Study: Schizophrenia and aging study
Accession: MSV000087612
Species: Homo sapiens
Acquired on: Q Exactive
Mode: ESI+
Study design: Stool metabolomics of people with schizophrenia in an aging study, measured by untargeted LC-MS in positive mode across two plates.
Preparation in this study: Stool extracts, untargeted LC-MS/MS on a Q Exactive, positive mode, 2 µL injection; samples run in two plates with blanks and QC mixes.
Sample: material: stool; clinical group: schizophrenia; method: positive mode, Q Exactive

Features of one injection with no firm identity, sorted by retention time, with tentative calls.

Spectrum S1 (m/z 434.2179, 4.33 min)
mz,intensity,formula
90.9767,60,
91.8880,75,
97.1012,44,C7H13+
99.0442,40,C5H7O2+
107.0858,46,C8H11+
135.8744,42,
149.0596,90,C9H9O2+
153.0698,50,C12H9+
178.0775,76,
180.0809,281,C13H10N+
181.0760,42,C12H9N2+
181.0842,64,
190.0656,224,C14H8N+
192.0683,54,
206.0840,135,C14H10N2+•
207.0919,959,C14H11N2+
208.0757,102,C14H10NO+
208.0953,140,
227.1281,82,
235.0978,999,C14H11N4+
236.1009,94,
237.8994,44,
289.1330,297,C19H17N2O+
291.1491,107,C19H19N2O+
294.6790,40,
306.1713,214,C18H20N5+
307.1131,41,
421.7441,48,
Result: Composition C24H28N5O3+; not identified further. (p = 0.95).
Candidates, with the chance of each: Valeryl-4-hydroxyvalsartan, CC(O)CCC(=O)N(Cc1ccc(-c2ccccc2-c2nn[nH]n2)cc1)C(C(=O)O)C(C)C as [M+H-H2O]+ 30%; C=CCCC(=O)N(Cc1ccc(-c2ccccc2-c2nn[nH]n2)cc1)C(C(=O)O)C(C)C as [M+H]+ 27%; not listed 43%

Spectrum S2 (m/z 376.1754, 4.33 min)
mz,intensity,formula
79.0543,61,C6H7+
81.0702,48,C6H9+
90.9767,69,
91.8872,58,
91.8896,59,
95.0856,74,C7H11+
99.0443,67,C5H7O2+
105.0336,123,C7H5O+
121.1013,70,C9H13+
123.0803,38,
132.8404,43,
136.0904,45,
137.0967,55,C9H13O+
149.0236,116,C8H5O3+
149.0598,999,C9H9O2+
150.0632,108,
151.0760,55,C9H11O2+
167.1070,49,C10H15O2+
169.0858,39,
193.0500,760,C10H9O4+
193.8803,54,
340.2007,51,
357.2701,91,
Result: [M+NH4]+ of C20H22O6; a weak lead is Triethylene glycol dibenzoate, O=C(OCCOCCOCCOC(=O)c1ccccc1)c1ccccc1 or something close to it. (p = 0.67).
Candidates for C20H22O6 [M+NH4]+, with the chance of each: Triethylene glycol dibenzoate, O=C(OCCOCCOCCOC(=O)c1ccccc1)c1ccccc1 36%; not listed 64%

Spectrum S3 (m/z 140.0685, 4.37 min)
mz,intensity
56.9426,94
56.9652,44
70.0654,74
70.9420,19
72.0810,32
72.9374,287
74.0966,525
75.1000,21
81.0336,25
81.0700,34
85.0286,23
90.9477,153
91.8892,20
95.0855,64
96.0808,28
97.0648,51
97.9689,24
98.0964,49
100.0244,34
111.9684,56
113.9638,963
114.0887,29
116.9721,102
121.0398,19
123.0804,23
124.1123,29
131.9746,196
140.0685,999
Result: Best ion formula, uncertain: C5H11NNaO2+. This spectrum alone may not be enough to confirm it. Some main peaks are unassigned, so the spectrum may be mixed.

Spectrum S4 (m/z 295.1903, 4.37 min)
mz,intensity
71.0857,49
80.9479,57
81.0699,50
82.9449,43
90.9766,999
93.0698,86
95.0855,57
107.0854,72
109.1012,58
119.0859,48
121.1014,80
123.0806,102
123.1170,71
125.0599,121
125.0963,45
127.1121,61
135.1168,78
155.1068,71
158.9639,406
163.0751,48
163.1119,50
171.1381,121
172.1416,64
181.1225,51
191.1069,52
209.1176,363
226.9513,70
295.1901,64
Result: Best ion formula, uncertain: C17H27O4+. Some main peaks are unassigned, so the spectrum may be mixed.

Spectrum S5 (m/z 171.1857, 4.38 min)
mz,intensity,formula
69.0703,61,C5H9+
72.0446,121,
72.0811,75,C4H10N+
83.0857,81,C6H11+
88.9526,165,
89.0709,161,
89.9399,33,
97.0077,36,
100.1121,999,C6H14N+
101.1157,63,
106.9632,40,
109.1014,35,
111.0803,81,
113.1077,56,C6H13N2+
122.0194,161,
125.0963,47,
126.0914,35,
128.1435,107,C8H18N+
130.0083,60,
130.9666,85,
132.0037,83,
142.1467,181,
148.0191,51,
148.0272,35,
148.9771,114,
150.0143,333,
154.1230,75,
171.1861,72,precursor
Result: Ion C10H23N2+, likely [M+H]+ of C10H22N2; structure open. (p = 0.84)

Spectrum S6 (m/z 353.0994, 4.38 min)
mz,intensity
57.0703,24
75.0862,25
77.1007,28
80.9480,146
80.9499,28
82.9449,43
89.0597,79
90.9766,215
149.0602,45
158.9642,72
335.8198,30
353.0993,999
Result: Composition C18H18NaO6+; not identified further. This ion alone may not settle the call.

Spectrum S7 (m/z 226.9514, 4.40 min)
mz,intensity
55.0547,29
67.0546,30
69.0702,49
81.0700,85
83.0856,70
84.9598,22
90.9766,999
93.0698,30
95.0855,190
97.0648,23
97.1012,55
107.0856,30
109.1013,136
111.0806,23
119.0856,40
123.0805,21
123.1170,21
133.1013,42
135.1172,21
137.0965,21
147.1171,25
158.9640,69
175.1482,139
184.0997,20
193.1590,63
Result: Likely salt cluster ion: C3HO4F3Na3+. (p = 0.95)

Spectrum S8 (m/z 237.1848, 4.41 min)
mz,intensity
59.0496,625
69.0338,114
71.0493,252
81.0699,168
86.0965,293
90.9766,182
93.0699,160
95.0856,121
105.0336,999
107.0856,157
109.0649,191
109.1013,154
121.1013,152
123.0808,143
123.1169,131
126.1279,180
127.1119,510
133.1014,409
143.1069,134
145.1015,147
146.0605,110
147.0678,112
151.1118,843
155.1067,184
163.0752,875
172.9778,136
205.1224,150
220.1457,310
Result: By mass alone: 155.1067 C9H15O2+, 151.1118 C10H15O+, 143.1069 C8H15O2+, 133.1014 C10H13+, 127.1119 C8H15O+, 123.1169 C9H15+, 123.0808 C8H11O+, 121.1013 C9H13+, 109.1013 C8H13+, 109.0649 C7H9O+, 107.0856 C8H11+, 95.0856 C7H11+, 93.0699 C7H9+, 86.0965 C5H12N+, 81.0699 C6H9+, 71.0493 C4H7O+, 69.0338 C4H5O+, 59.0496 C3H7O+. Commonly read as 86.0965 (leucine or isoleucine immonium), though other structures fit.

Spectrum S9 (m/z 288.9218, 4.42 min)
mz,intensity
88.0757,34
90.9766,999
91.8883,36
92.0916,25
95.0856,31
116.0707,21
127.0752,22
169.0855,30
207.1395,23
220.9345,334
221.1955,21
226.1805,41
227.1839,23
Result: Likely inorganic or metal-containing ion. (p = 0.80)

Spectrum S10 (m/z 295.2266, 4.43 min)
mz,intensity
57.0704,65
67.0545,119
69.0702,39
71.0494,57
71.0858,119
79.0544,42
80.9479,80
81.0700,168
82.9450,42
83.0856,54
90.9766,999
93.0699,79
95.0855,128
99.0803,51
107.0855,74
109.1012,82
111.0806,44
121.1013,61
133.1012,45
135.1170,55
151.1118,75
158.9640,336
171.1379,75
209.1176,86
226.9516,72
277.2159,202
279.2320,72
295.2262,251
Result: Ion C18H31O3+, likely [M+H]+ of C18H30O3; structure open. Some main peaks are unassigned, so the spectrum may be mixed.

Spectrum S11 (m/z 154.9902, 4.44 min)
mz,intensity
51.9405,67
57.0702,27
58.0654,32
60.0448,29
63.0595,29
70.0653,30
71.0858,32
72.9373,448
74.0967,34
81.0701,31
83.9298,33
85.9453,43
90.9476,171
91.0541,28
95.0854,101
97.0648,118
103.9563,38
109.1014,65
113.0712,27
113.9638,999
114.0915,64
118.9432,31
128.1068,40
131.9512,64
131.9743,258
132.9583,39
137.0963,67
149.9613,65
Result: Likely iron adduct ion: FeC4H7N2O+. (p = 0.96)

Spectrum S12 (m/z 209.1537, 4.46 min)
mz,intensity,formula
57.0703,24,C4H9+
69.0701,6,C5H9+
80.9480,14,
81.0700,7,C6H9+
84.9596,14,
93.0700,7,C7H9+
95.0854,7,C7H11+
97.0647,6,C6H9O+
105.0335,69,C7H5O+
107.0856,12,C8H11+
109.0648,6,C7H9O+
109.1012,11,C8H13+
111.0805,8,C7H11O+
121.1012,8,C9H13+
125.0964,11,C8H13O+
135.0806,15,C9H11O+
135.1169,8,C10H15+
139.1229,6,
146.0299,21,
149.0598,122,
149.0963,8,C10H13O+
151.0392,7,
151.0751,7,C9H11O2+
151.1117,11,C10H15O+
153.0909,23,C9H13O2+
193.1227,51,C12H17O2+
194.1313,7,
209.1537,999,precursor
Result: Best ion formula, uncertain: C13H21O2+. (p = 0.67)

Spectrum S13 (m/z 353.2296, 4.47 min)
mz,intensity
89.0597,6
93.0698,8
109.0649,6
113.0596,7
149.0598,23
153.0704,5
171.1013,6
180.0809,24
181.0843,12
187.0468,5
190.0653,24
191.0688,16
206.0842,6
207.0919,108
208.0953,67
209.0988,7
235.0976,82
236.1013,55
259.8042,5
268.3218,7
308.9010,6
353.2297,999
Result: Best ion formula, uncertain: C18H34NaO5+. A better scan would help confirm this.

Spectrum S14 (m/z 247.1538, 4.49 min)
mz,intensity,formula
57.0703,184,C4H9+
71.0130,211,C3H3O2+
89.0233,999,C3H5O3+
90.0266,36,
124.0871,390,
125.0904,27,
145.0860,78,C7H13O3+
Result: Tentatively dibutyl (s)-malate, CCCCOC(=O)CC(O)C(=O)OCCCC (C12H22O5, [M+H]+). (p = 0.67).
Candidates for C12H22O5 [M+H]+, with the chance of each: dibutyl (s)-malate, CCCCOC(=O)CC(O)C(=O)OCCCC 67%; not listed 33%

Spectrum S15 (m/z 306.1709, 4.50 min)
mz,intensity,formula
84.0808,52,C5H10N+
91.8897,25,
180.0810,112,C13H10N+
190.0653,50,C14H8N+
196.0760,29,
206.0840,80,
207.0919,999,C14H11N2+
208.0952,197,
235.0977,137,C14H11N4+
289.1795,21,
306.1710,39,precursor
Result: Ion C18H20N5+, likely [M+H]+ of C18H19N5; structure open. (p = 0.75).
Candidates for C18H19N5 [M+H]+, with the chance of each: C=CCN(C)Cc1ccc(-c2ccccc2-c2nn[nH]n2)cc1 (in silico) 6%; CC(C)C=NCc1ccc(-c2ccccc2-c2nn[nH]n2)cc1 5%; not listed 89%

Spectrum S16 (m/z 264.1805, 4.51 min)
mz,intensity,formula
57.0704,95,C4H9+ (piece *CCCC)
71.0130,158,C3H3O2+
89.0233,999,C3H5O3+
90.0267,37,
122.0717,29,
128.9538,60,
135.0807,45,C9H11O+
145.0861,246,C7H13O3+
146.0896,23,
247.1538,21,
Result: [M+NH4]+ of C12H22O5, probably dibutyl (s)-malate, CCCCOC(=O)CC(O)C(=O)OCCCC. (p = 0.73).
Candidates for C12H22O5 [M+NH4]+, with the chance of each: dibutyl (s)-malate, CCCCOC(=O)CC(O)C(=O)OCCCC 73%; not listed 27%

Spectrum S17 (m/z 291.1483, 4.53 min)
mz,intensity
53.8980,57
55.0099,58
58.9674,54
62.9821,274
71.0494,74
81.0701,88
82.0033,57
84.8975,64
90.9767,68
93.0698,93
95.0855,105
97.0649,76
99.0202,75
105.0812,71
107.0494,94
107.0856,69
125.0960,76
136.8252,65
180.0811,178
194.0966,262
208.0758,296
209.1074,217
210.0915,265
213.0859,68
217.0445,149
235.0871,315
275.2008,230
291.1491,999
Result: Losses from the precursor: C4H8 to 235.0871. By mass alone: 125.0960 C8H13O+, 107.0856 C8H11+, 107.0494 C7H7O+, 97.0649 C6H9O+, 95.0855 C7H11+, 93.0698 C7H9+, 81.0701 C6H9+, 71.0494 C4H7O+.

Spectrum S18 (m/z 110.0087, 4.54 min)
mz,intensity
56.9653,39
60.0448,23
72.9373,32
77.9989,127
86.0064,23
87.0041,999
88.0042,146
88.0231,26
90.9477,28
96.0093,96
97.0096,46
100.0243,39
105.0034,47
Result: Likely magnesium adduct ion: MgC3H4NO2+. (p = 0.94)

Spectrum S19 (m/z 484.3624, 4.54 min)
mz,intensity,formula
59.0495,50,C3H7O+
78.0294,55,
78.9798,48,
81.0699,77,C6H9+
89.0597,125,
91.8890,92,
97.0650,58,C6H9O+
98.9436,55,
107.0855,86,C8H11+
113.1105,64,
133.0862,74,
145.1016,92,C11H13+
157.0857,65,C8H13O3+
159.1170,76,C12H15+
211.7727,60,
257.1898,66,C18H25O+
272.2088,68,
283.1745,68,
299.1155,60,
309.2228,57,
413.3051,999,C27H41O3+
414.3076,316,
431.3152,201,C27H43O4+
Result: Ion C27H50NO6+, likely [M+NH4]+ of C27H46O6; structure open. (p = 0.90).
Candidates for C27H46O6 [M+NH4]+, with the chance of each: CC(CCC(O)C(C)C(=O)O)C1CCC2C3C(O)CC4CC(O)CCC4(C)C3CC(O)C12C 17%; CC(CCCC(C)(O)C(=O)O)C1CCC2C3C(O)CC4CC(O)CCC4(C)C3CC(O)C12C 9%; CC(CCCC(C)C1CCC2C3C(O)CC4CC(O)C(O)CC4(C)C3CC(O)C12C)C(=O)O 5%; CC(CC(O)CC(C)C1CCC2C3C(O)CC4CC(O)CCC4(C)C3CC(O)C12C)C(=O)O 4%; CC(CCC(O)C(C)C(=O)O)C1C(O)CC2C3C(O)CC4CC(O)CCC4(C)C3CCC21C 3%; not listed 62%
